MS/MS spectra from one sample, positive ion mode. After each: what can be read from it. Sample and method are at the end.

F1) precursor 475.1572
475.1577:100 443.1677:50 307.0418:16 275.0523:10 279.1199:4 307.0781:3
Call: Ion formula C22H28NaO10+; adduct and structure open. RT = 3.7 min

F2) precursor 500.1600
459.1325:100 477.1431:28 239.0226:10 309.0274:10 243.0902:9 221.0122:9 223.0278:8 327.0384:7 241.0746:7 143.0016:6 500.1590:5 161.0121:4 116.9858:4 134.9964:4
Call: Likely metal adduct ion. Estimated probability 0.53. RT = 3.8 min

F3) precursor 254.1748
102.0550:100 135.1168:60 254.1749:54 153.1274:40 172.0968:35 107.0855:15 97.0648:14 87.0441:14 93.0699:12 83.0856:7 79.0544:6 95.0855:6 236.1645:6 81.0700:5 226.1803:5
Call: Tentatively the lipid FA 10:1 amide of homoserine lactone (C14H23NO3, [M+H]+). Estimated probability 0.64. RT = 3.8 min.
Assigned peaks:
- 79.0544 C6H7+ (C8H17NO3 lost)
- 81.0700 C6H9+ (C8H15NO3 lost)
- 83.0856 C6H11+ (C8H13NO3 lost)
- 87.0441 C4H7O2+ (C10H17NO lost)
- 93.0699 C7H9+ (C7H15NO3 lost)
- 95.0855 C7H11+ (C7H13NO3 lost)
- 97.0648 C6H9O+ (C8H15NO2 lost)
- 102.0550 C4H8NO2+ (C10H16O lost)
- 107.0855 C8H11+ (C6H13NO3 lost)
- 135.1168 C10H15+ (C4H9NO3 lost)
- 153.1274 C10H17O+ (C4H7NO2 lost)
- 172.0968 C8H14NO3+ (C6H10 lost)
- 226.1803 C13H24NO2+ (CO lost)
- 236.1645 C14H22NO2+ (H2O lost)
- 254.1749 C14H24NO3+ precursor

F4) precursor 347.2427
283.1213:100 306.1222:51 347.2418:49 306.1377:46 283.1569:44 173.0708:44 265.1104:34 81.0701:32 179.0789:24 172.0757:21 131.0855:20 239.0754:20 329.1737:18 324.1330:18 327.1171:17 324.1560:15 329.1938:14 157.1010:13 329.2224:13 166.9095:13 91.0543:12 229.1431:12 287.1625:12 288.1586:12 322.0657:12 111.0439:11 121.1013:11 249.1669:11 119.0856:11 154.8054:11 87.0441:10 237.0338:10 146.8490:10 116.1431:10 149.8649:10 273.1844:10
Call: Small ions: 131.0855 C10H11+, 121.1013 C9H13+, 119.0856 C9H11+, 116.1431 C7H18N+, 91.0543 C7H7+, 87.0441 C4H7O2+, 81.0701 C6H9+. RT = 3.9 min

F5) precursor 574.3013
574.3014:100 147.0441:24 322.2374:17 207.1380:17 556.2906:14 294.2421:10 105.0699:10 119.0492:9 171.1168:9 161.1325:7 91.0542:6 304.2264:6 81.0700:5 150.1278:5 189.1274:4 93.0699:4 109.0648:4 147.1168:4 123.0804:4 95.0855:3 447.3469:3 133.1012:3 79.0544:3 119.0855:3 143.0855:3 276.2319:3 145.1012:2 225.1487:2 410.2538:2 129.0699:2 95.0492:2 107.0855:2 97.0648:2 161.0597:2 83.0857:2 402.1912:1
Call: Tentative composition C31H44NO9+. Estimated probability 0.53. RT = 4.7 min.
Assigned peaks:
- 79.0544 C6H7+
- 81.0700 C6H9+
- 83.0857 C6H11+
- 91.0542 C7H7+
- 93.0699 C7H9+
- 95.0492 C6H7O+
- 95.0855 C7H11+
- 97.0648 C6H9O+
- 105.0699 C8H9+
- 107.0855 C8H11+
- 109.0648 C7H9O+
- 119.0492 C8H7O+
- 119.0855 C9H11+
- 123.0804 C8H11O+
- 129.0699 C10H9+
- 133.1012 C10H13+
- 143.0855 C11H11+
- 145.1012 C11H13+
- 147.0441 C9H7O2+
- 147.1168 C11H15+
- 150.1278 C10H16N+
- 161.0597 C10H9O2+
- 161.1325 C12H17+
- 171.1168 C13H15+
- 189.1274 C13H17O+
- 207.1380 C13H19O2+
- 225.1487 C13H21O3+
- 276.2319 C18H30NO+
- 294.2421 C18H32NO2+
- 304.2264 C19H30NO2+
- 322.2374 C19H32NO3+
- 402.1912 C22H28NO6+ (C9H16O3 lost)
- 410.2538 C22H36NO6+ (C9H8O3 lost)
- 556.2906 C31H42NO8+ (H2O lost)
- 574.3014 C31H44NO9+ precursor

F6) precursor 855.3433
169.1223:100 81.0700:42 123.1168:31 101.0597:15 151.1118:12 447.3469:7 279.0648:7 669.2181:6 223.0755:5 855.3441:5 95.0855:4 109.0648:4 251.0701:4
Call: Small ions: 151.1118 C10H15O+, 123.1168 C9H15+, 101.0597 C5H9O2+, 81.0700 C6H9+. RT = 4.9 min

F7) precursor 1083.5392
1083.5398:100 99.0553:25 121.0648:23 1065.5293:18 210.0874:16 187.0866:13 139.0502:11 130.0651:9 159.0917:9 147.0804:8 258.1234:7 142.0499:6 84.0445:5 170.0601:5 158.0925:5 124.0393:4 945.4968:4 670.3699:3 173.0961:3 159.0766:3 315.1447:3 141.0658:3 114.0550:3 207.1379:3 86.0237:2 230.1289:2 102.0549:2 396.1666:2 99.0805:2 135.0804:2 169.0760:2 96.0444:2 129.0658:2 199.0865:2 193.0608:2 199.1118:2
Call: Mass differences fit H2O to 1065.5293. Small ions: 159.0917 C10H11N2+, 159.0766 C6H11N2O3+, 158.0925 C6H12N3O2+, 142.0499 C6H8NO3+, 141.0658 C6H9N2O2+, 139.0502 C6H7N2O2+, 130.0651 C9H8N+, 129.0658 C5H9N2O2+, 124.0393 C6H6NO2+, 114.0550 C5H8NO2+, 102.0549 C4H8NO2+, 99.0805 C6H11O+, 99.0553 C4H7N2O+, 86.0237 C3H4NO2+, 84.0445 C4H6NO+. Possible markers: 159.0917 (tryptophan immonium), 130.0651 (indole methylene), 84.0445 (glutamate or glutamine fragment). RT = 5.0 min

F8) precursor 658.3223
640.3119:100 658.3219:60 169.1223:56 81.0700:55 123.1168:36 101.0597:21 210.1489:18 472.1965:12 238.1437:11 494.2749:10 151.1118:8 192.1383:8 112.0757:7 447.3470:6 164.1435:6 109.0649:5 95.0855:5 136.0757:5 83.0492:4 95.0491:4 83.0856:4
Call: Ranked ion formulas (unconfirmed): C35H48NO11+ (score 0.84, explains 97%). Assuming C35H48NO11+: assigned ions: 640.3119 C35H46NO10+, 494.2749 C26H40NO8+, 472.1965 C25H30NO8+, 238.1437 C13H20NO3+, 210.1489 C12H20NO2+, 192.1383 C12H18NO+, 169.1223 C10H17O2+, 164.1435 C11H18N+, 151.1118 C10H15O+, 136.0757 C8H10NO+, 123.1168 C9H15+, 112.0757 C6H10NO+, 109.0649 C7H9O+, 101.0597 C5H9O2+, 95.0855 C7H11+, 95.0491 C6H7O+, 83.0856 C6H11+, 83.0492 C5H7O+, 81.0700 C6H9+. Mass differences fit H2O to 640.3119. RT = 5.1 min

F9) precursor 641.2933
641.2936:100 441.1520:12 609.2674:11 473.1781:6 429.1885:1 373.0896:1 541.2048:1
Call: Ranked ion formulas (unconfirmed): C28H50O14P+ (score 0.64, explains 100%); C33H46NaO11+ (score 0.09, explains 100%). If right, neutral C28H49O14P, [M+H]+. Assuming C28H50O14P+: peaks explained: 609.2674 C27H46O13P+, 541.2048 C22H38O13P+, 473.1781 C18H34O12P+, 441.1520 C17H30O11P+, 429.1885 C17H34O10P+, 373.0896 C12H22O11P+. Mass differences fit CH4O to 609.2674. RT = 5.1 min

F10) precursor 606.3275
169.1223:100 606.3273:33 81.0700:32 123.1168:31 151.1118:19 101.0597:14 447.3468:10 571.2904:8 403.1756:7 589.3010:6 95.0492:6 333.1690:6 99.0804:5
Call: Ranked ion formulas (unconfirmed): C32H48NO10+ (score 0.86, explains 97%). If right, neutral C32H44O10, [M+NH4]+. Assuming C32H48NO10+: fragment formulas: 589.3010 C32H45O10+, 571.2904 C32H43O9+, 403.1756 C22H27O7+, 333.1690 C19H25O5+, 169.1223 C10H17O2+, 151.1118 C10H15O+, 123.1168 C9H15+, 101.0597 C5H9O2+, 99.0804 C6H11O+, 95.0492 C6H7O+, 81.0700 C6H9+. RT = 5.1 min

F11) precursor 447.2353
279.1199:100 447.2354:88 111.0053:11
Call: C23H36NaO7+; most likely C23H36O7 as [M+Na]+. No structure assigned. Estimated probability 0.78. RT = 5.2 min.
Assigned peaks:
- 111.0053 C3H4NaO3+
- 279.1199 C13H20NaO5+ (C10H16O2 lost)
- 447.2354 C23H36NaO7+ precursor

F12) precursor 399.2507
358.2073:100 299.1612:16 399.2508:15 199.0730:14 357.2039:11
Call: Tentative composition C18H40O7P+. Some main peaks are unassigned, so the spectrum may be mixed. RT = 5.3 min

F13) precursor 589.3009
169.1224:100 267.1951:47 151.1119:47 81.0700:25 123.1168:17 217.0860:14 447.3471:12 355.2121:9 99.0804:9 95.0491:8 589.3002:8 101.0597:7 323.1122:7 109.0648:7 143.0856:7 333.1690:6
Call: Ranked ion formulas (unconfirmed): C32H45O10+ (score 0.78, explains 95%). Assuming C32H45O10+: assigned ions: 355.2121 C19H31O6+, 333.1690 C19H25O5+, 323.1122 C16H19O7+, 267.1951 C16H27O3+, 217.0860 C13H13O3+, 169.1224 C10H17O2+, 151.1119 C10H15O+, 143.0856 C11H11+, 123.1168 C9H15+, 109.0648 C7H9O+, 101.0597 C5H9O2+, 99.0804 C6H11O+, 95.0491 C6H7O+, 81.0700 C6H9+. RT = 5.3 min

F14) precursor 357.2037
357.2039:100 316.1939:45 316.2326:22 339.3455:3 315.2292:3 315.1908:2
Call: Ion formula C20H30NaO4+; adduct and structure open. This ion alone may not settle the call. RT = 5.5 min

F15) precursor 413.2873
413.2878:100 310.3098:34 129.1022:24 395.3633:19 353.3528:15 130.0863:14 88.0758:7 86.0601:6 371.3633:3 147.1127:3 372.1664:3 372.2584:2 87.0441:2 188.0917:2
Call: Small ions: 147.1127 C6H15N2O2+, 130.0863 C6H12NO2+, 88.0758 C4H10NO+, 87.0441 C4H7O2+, 86.0601 C4H8NO+. RT = 5.7 min

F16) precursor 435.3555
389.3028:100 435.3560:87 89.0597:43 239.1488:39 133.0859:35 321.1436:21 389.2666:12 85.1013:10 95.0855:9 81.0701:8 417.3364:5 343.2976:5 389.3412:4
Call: Small ions: 95.0855 C7H11+, 89.0597 C4H9O2+, 85.1013 C6H13+, 81.0701 C6H9+. Possible markers: 89.0597 (polyethylene glycol unit). RT = 5.7 min

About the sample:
Organism or sample type: Methylobacter tundripaludum
Instrument: Q-Exactive
Preparation in this study: Q-Exactive LC-MS/MS with collision energy 15 or stepped; HPLC fractions of extract re-analysed.
Run details: method: stepped collision energy
Data set: Methylobacter Natural Product Discovery
Accession: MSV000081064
